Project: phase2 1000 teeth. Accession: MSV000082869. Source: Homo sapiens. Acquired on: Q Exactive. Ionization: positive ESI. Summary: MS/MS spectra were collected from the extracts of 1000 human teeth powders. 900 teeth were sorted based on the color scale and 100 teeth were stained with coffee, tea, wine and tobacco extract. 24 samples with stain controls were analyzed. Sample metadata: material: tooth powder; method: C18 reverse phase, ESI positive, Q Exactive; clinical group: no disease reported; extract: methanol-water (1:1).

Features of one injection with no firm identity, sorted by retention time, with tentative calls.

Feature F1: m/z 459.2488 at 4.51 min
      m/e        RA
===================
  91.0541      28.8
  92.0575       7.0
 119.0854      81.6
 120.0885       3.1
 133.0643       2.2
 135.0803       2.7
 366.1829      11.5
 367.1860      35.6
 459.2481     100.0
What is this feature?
By mass alone: 119.0854 C9H11+, 91.0541 C7H7+. Formula candidates: C25H35N2O6+ (score 0.24, explains 100%).

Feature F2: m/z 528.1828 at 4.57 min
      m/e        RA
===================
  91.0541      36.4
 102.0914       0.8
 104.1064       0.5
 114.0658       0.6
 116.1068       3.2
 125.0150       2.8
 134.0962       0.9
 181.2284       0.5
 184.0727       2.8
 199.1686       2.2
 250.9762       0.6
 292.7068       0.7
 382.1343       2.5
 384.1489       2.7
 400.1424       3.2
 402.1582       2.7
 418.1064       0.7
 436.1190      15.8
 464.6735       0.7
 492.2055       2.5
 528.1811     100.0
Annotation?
By mass alone: 116.1068 C6H14NO+, 91.0541 C7H7+.

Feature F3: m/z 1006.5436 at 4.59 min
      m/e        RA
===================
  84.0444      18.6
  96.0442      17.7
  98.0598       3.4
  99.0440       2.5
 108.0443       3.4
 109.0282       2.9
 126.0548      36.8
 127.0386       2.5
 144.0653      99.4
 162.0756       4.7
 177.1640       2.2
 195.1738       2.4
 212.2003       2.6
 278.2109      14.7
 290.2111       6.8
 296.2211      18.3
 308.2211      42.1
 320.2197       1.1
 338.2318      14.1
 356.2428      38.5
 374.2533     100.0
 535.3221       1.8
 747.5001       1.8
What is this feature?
By mass alone: 144.0653 C6H10NO3+, 126.0548 C6H8NO2+, 96.0442 C5H6NO+, 84.0444 C4H6NO+.

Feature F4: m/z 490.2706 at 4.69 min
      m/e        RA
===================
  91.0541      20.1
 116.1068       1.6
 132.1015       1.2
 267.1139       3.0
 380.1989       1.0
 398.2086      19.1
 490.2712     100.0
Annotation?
By mass alone: 132.1015 C6H14NO2+, 116.1068 C6H14NO+, 91.0541 C7H7+. Formula candidates: C27H41NO5P+ (score 0.44, explains 100%).

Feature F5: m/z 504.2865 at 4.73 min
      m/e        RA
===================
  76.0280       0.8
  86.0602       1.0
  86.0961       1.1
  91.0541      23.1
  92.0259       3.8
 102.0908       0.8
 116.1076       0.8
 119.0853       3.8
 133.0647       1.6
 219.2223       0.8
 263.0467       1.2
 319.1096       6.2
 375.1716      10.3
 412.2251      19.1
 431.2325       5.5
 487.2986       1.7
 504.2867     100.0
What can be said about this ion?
By mass alone: 119.0853 C9H11+, 91.0541 C7H7+. Formula candidates: C28H43NO5P+ (score 0.31, explains 87%).

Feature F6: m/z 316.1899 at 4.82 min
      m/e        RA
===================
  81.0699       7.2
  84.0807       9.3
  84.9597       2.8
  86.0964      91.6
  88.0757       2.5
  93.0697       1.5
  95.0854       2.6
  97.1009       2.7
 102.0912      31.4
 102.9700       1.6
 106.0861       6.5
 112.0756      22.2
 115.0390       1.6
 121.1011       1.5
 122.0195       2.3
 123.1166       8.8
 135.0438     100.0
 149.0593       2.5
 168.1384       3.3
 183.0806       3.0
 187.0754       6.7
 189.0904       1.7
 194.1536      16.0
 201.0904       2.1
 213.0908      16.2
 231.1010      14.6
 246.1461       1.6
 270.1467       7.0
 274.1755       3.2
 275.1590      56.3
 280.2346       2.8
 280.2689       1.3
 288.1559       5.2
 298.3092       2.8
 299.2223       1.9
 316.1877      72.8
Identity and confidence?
By mass alone: 123.1166 C9H15+, 112.0756 C6H10NO+, 106.0861 C4H12NO2+, 102.0912 C5H12NO+, 86.0964 C5H12N+, 84.0807 C5H10N+, 81.0699 C6H9+.

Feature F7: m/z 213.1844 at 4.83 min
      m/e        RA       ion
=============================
  79.0544       6.4 C6H7+ (C7H18O2 lost)
  81.0701      51.5 C6H9+ (C7H16O2 lost)
  82.9448       5.4
  83.0492       8.8 C5H7O+ (C8H18O lost)
  83.0856      56.1 C6H11+ (C7H14O2 lost)
  84.0443       4.8
  85.0650       8.1 C5H9O+ (C8H16O lost)
  85.1012       9.1 C6H13+ (C7H12O2 lost)
  86.0601       4.9
  88.0756      69.3
  93.0698      37.9 C7H9+ (C6H16O2 lost)
  95.0853      70.8 C7H11+ (C6H14O2 lost)
  97.0647      27.5 C6H9O+ (C7H16O lost)
  97.1010      68.3 C7H13+ (C6H12O2 lost)
  99.0802       4.7 C6H11O+ (C7H14O lost)
 107.0855      43.5 C8H11+ (C5H14O2 lost)
 109.1012      24.8 C8H13+ (C5H12O2 lost)
 111.0803      19.9 C7H11O+ (C6H14O lost)
 111.1168      22.2 C8H15+ (C5H10O2 lost)
 115.0750       5.3 C6H11O2+ (C7H14 lost)
 121.1010      76.7
 123.1163       4.5 C9H15+ (C4H10O2 lost)
 125.0959      22.7 C8H13O+ (C5H12O lost)
 128.0927       3.7
 135.1165      43.2 C10H15+ (C3H10O2 lost)
 137.1322       5.4 C10H17+ (C3H8O2 lost)
 139.1115      22.4 C9H15O+ (C4H10O lost)
 145.0426       6.8
 148.9691       5.7
 149.1325       5.2 C11H17+ (C2H8O2 lost)
 153.1273       4.6 C10H17O+ (C3H8O lost)
 177.0919       4.8
 177.1637     100.0 C13H21+ (2 H2O lost)
 190.7718       3.8
 195.1741      33.3 C13H23O+ (H2O lost)
Best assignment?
C13H25O2+; most likely C13H24O2 as [M+H]+. No structure assigned. (p = 0.88)

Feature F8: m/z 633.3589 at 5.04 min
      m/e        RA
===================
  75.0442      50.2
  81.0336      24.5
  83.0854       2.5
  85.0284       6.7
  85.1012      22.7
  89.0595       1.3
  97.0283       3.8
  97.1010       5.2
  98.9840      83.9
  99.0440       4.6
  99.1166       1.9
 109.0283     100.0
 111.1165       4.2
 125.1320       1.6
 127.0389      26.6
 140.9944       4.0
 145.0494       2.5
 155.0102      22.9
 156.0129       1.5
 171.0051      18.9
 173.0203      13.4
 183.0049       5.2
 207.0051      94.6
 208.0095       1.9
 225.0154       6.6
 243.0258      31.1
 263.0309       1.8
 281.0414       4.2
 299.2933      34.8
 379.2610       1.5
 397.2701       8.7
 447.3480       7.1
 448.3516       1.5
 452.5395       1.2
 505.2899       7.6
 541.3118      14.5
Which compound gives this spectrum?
By mass alone: 127.0389 C6H7O3+, 109.0283 C6H5O2+, 97.1010 C7H13+, 85.1012 C6H13+, 85.0284 C4H5O2+, 81.0336 C5H5O+, 75.0442 C3H7O2+. Formula candidates: C33H54NaO10+ (score 0.29, explains 100%).

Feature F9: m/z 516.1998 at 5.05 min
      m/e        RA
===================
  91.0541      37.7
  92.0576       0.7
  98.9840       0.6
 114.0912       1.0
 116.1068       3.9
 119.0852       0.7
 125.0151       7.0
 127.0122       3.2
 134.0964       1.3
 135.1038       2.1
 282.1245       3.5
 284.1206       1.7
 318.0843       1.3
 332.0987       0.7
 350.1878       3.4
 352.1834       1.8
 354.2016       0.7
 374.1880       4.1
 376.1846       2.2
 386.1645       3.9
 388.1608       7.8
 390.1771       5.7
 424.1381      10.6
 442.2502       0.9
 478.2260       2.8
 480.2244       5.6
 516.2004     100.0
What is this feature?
Mass differences fit HCl to 480.2244. By mass alone: 116.1068 C6H14NO+, 91.0541 C7H7+.

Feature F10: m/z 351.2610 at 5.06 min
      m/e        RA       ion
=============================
  79.0538       0.7
  81.0697       3.6   C6H9+
  83.0603       6.4 C4H7N2+
  84.0805       0.7
  90.9766       0.7
  95.0603       5.2 C5H7N2+
  95.0654       0.7
  95.0852       1.7  C7H11+
  96.0633       1.2
  99.0913       0.9
 101.0708       1.4 C4H9N2O+
 102.0911       3.3 C5H12NO+
 105.0697       1.3   C8H9+
 107.0506       0.7
 109.1009       0.8
 112.0867       3.4
 119.0854      13.7  C9H11+
 121.1006       0.9
 123.0799       0.8
 125.0706       7.9 C6H9N2O+
 133.0646      28.0  C9H9O+
 142.0772       0.8
 157.1007       4.2 C12H13+ (C6H23N2NaO3 lost)
 159.1164       5.6 C12H15+ (C6H21N2NaO3 lost)
 161.1902       0.7
 165.0333       0.7
 171.1169       0.7
 183.1162       1.4 C14H15+ (C4H21N2NaO3 lost)
 201.1265       1.3
 220.7661       0.8
 243.0060       0.8
 291.2412       4.3 C16H32N2NaO+ (C2H4O2 lost)
 297.8369       0.7
 315.1903       1.3
 333.2523       4.4
 351.2606     100.0 C18H36N2NaO3+ (precursor)
Best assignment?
Ion formula probably C18H36N2NaO3+. Another ion of the same compound would help confirm this. (p = 0.72)

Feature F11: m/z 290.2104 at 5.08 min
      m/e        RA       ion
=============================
  81.0698       2.1   C6H9+
  83.0855      14.4  C6H11+
  97.1010       2.5 C7H13+ (C11H15NO2 lost)
 124.0754      10.9 C7H10NO+ (C11H18O lost)
 125.0148       1.7
 169.0853       0.5
 290.2106     100.0 C18H28NO2+ (precursor)
What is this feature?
Likely Acoltremon, COc1ccc(NC(=O)C2CC(C)CCC2C(C)C)cc1 (C18H27NO2, [M+H]+). Likely class: Benzene and substituted derivatives. (p = 0.85).
Structure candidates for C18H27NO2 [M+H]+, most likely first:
Acoltremon, COc1ccc(NC(=O)C2CC(C)CCC2C(C)C)cc1, p=85%
something else, p=15%

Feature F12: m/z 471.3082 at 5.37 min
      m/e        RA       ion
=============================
  75.0442      28.5 C3H7O2+
  83.0855       2.0
  85.1010       7.8  C6H13+
  97.1010       2.7
  98.9840     100.0  H4O4P+
 116.9946       2.3
 119.0854       2.8
 155.0100       7.3 C3H8O5P+
 173.0207      50.6 C3H10O6P+
 299.2932       7.2 C19H39O2+ (C3H9O6P lost)
 397.2709       2.3
 447.3470       2.4
Identity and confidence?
A weak lead: LPG O-16:0, C22H47O8P, [M+H]+. (p = 0.68)

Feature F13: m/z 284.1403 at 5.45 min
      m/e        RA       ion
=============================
 213.0552       2.0
 242.1303      64.0 C13H21ClNO+ (C2H2O lost)
 270.1249      23.5 C14H21ClNO2+ (CH2 lost)
 284.1405     100.0 C15H23ClNO2+ (precursor)
Which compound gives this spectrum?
Ion formula probably C15H23ClNO2+. (p = 0.78)

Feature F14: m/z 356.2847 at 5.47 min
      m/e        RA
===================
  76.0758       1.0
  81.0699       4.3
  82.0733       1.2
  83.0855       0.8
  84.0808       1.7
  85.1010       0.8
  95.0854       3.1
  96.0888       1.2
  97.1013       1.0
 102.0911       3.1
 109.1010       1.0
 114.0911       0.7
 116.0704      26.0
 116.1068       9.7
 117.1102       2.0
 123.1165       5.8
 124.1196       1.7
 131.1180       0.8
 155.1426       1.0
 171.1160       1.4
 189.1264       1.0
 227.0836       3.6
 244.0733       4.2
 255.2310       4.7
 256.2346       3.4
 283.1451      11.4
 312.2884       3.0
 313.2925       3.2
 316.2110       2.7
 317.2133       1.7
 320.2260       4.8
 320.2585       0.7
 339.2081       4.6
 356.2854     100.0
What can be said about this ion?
By mass alone: 123.1165 C9H15+, 116.1068 C6H14NO+, 116.0704 C5H10NO2+, 102.0911 C5H12NO+, 95.0854 C7H11+, 84.0808 C5H10N+, 81.0699 C6H9+.

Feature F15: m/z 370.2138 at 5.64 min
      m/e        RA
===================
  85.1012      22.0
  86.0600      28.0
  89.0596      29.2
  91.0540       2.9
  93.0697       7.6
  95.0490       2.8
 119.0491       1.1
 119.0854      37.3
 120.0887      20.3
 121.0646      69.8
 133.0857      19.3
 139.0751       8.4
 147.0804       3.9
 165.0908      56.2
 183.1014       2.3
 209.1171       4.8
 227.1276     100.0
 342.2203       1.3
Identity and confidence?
By mass alone: 133.0857 C6H13O3+, 121.0646 C8H9O+, 119.0854 C9H11+, 93.0697 C7H9+, 89.0596 C4H9O2+, 86.0600 C4H8NO+, 85.1012 C6H13+.

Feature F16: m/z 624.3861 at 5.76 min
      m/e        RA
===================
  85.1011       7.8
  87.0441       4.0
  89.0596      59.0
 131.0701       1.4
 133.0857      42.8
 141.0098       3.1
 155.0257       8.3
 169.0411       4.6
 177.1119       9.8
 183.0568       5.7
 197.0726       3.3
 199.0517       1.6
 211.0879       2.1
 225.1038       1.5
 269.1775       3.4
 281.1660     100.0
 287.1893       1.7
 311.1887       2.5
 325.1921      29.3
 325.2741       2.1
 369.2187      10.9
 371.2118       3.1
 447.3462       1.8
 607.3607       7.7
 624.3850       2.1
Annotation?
Formula candidates: C30H59NO10P+ (score 0.87, explains 92%). If C30H59NO10P+: fragment formulas: 607.3607 C30H56O10P+, 325.1921 C18H30O3P+, 177.1119 C8H17O4+, 133.0857 C6H13O3+, 89.0596 C4H9O2+, 87.0441 C4H7O2+, 85.1011 C6H13+.
